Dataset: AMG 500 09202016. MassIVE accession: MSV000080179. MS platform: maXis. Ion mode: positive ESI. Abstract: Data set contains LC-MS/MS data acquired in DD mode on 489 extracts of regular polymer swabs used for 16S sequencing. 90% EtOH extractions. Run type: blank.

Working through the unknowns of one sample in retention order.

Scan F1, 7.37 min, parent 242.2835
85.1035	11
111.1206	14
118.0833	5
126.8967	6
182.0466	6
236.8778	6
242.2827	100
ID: Ion formula probably C16H36N+.

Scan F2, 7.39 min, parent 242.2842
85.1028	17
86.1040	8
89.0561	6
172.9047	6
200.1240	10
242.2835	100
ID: Ion formula C16H36N+; adduct and structure open. This scan alone may not settle the call.

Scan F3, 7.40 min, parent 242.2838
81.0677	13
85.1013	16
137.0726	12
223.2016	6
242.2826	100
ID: Ion formula C16H36N+; adduct and structure open.

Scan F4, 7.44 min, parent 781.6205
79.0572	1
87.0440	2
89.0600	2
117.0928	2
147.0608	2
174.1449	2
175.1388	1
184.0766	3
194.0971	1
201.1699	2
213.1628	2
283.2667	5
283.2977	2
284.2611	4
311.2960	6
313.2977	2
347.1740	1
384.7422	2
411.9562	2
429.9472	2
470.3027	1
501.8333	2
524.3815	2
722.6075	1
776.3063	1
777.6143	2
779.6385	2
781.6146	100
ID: No annotation.

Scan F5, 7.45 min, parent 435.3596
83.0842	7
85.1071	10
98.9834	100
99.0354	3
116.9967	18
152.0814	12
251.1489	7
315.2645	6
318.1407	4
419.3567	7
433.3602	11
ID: [M+H]+ of C24H51O4P; best candidate, uncertain: Tris(2-ethylhexyl)phosphate, CCCCC(CC)COP(=O)(OCC(CC)CCCC)OCC(CC)CCCC. Likely class: Organic phosphoric acids and derivatives. (p = 0.56).
Possible structures for C24H51O4P [M+H]+ (probability): 56% Tris(2-ethylhexyl)phosphate, CCCCC(CC)COP(=O)(OCC(CC)CCCC)OCC(CC)CCCC | 4% trioctyl phosphate, CCCCCCCCOP(=O)(OCCCCCCCC)OCCCCCCCC | 4% didodecyl hydrogen phosphate, CCCCCCCCCCCCOP(=O)(O)OCCCCCCCCCCCC | 36% not listed
Fragment ions: 98.9834 H4O4P+

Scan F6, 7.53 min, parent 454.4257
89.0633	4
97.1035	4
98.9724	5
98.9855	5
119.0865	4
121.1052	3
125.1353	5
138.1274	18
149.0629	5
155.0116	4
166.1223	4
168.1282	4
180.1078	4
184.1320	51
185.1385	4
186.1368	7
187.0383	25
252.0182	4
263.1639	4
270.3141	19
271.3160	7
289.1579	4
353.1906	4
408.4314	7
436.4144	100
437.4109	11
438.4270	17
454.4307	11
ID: Tentatively 10-(octadecylamino)-10-oxodecanoic acid, CCCCCCCCCCCCCCCCCCNC(=O)CCCCCCCCC(=O)O or a related isomer (C28H55NO3, [M+H]+). (p = 0.63).
Possible structures for C28H55NO3 [M+H]+ (probability): 63% 10-(octadecylamino)-10-oxodecanoic acid, CCCCCCCCCCCCCCCCCCNC(=O)CCCCCCCCC(=O)O | 37% not listed
Fragment ions: 138.1274 C9H16N+ | 184.1320 C10H18NO2+ | 270.3141 C18H40N+ | 436.4144 C28H54NO2+

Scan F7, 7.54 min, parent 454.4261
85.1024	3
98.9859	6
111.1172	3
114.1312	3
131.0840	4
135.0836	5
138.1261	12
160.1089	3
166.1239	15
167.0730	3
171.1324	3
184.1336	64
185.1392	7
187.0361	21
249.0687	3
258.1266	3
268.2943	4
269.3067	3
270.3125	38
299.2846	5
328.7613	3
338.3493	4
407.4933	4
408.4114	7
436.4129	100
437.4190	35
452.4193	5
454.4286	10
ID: Ion formula C28H56NO3+; adduct and structure open. This scan alone may not settle the call. (p = 0.93).
Fragment ions: 184.1336 C10H18NO2+ | 436.4129 C28H54NO2+ | 454.4286 C28H56NO3+ (precursor)

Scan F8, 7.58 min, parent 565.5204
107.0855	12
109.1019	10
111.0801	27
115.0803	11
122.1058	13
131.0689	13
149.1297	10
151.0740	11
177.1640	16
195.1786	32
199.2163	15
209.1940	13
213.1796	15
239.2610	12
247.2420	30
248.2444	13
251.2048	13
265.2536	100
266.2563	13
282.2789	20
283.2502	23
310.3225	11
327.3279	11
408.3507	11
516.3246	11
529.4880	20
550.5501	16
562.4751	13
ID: Ion formula C36H69O4+; adduct and structure open.

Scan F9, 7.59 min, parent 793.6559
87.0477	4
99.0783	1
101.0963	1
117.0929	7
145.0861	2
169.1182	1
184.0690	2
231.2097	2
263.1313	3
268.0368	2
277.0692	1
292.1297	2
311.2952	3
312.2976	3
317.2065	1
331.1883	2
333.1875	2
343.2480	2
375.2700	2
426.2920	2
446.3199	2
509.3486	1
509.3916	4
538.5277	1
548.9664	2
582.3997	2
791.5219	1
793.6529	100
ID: Not annotated.

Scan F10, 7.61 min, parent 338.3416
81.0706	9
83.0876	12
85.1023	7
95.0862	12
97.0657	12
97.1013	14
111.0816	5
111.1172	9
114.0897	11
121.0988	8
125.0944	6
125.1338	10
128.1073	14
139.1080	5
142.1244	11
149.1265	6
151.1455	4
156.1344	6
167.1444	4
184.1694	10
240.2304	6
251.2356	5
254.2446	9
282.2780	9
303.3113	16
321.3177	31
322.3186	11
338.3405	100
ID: Ion formula C22H44NO+; adduct and structure open.

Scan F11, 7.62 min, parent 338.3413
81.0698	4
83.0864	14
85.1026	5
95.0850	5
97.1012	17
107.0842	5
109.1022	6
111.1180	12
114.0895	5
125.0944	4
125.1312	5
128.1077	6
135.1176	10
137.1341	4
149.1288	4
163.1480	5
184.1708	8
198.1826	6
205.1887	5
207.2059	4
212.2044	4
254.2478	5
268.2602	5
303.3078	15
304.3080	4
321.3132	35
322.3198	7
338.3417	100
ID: Ion formula C22H44NO+; adduct and structure open. This scan alone may not settle the call.

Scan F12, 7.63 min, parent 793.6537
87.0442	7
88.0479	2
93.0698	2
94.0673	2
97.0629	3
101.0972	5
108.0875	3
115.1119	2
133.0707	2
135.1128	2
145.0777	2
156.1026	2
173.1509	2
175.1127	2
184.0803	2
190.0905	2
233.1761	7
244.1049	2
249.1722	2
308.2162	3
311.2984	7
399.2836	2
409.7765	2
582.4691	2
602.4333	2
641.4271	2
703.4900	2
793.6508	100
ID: No annotation.

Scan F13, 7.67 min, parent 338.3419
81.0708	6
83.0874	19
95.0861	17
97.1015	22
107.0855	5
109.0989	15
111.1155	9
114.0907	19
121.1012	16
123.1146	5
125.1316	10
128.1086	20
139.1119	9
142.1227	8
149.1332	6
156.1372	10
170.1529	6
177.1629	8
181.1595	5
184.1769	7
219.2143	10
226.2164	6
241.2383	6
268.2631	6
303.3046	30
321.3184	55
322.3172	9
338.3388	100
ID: Ion formula C22H44NO+; adduct and structure open. (p = 1.00).
Fragment ions: 81.0708 C6H9+ | 95.0861 C7H11+ | 97.1015 C7H13+ | 107.0855 C8H11+ | 114.0907 C6H12NO+ | 121.1012 C9H13+ | 125.1316 C9H17+ | 139.1119 C9H15O+ | 142.1227 C8H16NO+ | 149.1332 C11H17+ | 156.1372 C9H18NO+ | 170.1529 C10H20NO+ | 177.1629 C13H21+ | 181.1595 C12H21O+ | 226.2164 C14H28NO+ | 268.2631 C17H34NO+ | 303.3046 C22H39+ | 338.3388 C22H44NO+ (precursor)

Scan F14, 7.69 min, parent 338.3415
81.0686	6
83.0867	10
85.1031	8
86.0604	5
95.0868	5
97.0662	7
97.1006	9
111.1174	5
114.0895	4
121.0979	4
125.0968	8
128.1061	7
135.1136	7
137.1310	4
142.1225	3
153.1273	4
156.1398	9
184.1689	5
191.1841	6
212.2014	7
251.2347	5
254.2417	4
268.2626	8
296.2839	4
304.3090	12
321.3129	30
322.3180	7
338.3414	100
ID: Ion formula C22H44NO+; adduct and structure open. This scan alone may not settle the call.

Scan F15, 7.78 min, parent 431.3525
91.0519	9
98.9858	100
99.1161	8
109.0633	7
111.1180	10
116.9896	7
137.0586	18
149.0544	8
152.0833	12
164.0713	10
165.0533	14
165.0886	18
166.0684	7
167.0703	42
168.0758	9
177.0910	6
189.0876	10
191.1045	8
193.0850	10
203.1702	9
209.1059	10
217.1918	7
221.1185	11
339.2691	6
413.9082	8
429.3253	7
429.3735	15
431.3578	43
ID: Ion formula probably C28H47O3+. Much of the strong signal is not assigned to this ion.

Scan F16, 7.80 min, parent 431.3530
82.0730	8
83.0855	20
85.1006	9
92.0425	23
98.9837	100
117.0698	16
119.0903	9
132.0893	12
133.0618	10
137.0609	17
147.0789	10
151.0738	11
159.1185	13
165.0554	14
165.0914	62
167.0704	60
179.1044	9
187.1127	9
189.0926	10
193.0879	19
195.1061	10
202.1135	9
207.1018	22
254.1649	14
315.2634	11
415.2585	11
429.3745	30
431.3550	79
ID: Unassigned.

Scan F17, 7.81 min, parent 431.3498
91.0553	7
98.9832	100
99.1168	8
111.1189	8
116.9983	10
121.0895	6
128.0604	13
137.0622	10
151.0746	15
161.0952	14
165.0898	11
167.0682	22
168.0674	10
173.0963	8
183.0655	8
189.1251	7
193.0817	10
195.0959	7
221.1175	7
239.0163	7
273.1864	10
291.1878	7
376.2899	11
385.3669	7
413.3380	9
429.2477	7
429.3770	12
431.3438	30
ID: Ion formula probably C28H47O3+. This scan alone may not settle the call. Much of the strong signal is not assigned to this ion.

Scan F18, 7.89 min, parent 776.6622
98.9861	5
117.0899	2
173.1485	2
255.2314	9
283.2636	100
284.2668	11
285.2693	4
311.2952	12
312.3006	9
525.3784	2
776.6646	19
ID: Ion formula probably C44H90NO9+. (p = 0.66).
Possible structures for C44H86O9 [M+NH4]+ (probability): 30% CCCCCCCCCCCCCCCC(=O)OCCOCCOCCOCCOCCOCCOC(=O)CCCCCCCCCCCCCCC | 70% not listed
Fragment ions: 255.2314 C16H31O2+ | 283.2636 C18H35O2+ | 311.2952 C20H39O2+ | 776.6646 C44H90NO9+ (precursor)

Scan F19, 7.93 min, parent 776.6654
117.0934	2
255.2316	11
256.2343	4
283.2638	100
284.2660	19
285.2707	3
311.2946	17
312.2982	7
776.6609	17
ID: Ion formula probably C44H90NO9+. (p = 0.66).
Possible structures for C44H86O9 [M+NH4]+ (probability): 30% CCCCCCCCCCCCCCCC(=O)OCCOCCOCCOCCOCCOCCOC(=O)CCCCCCCCCCCCCCC | 70% not listed
Fragment ions: 255.2316 C16H31O2+ | 283.2638 C18H35O2+ | 311.2946 C20H39O2+ | 776.6609 C44H90NO9+ (precursor)
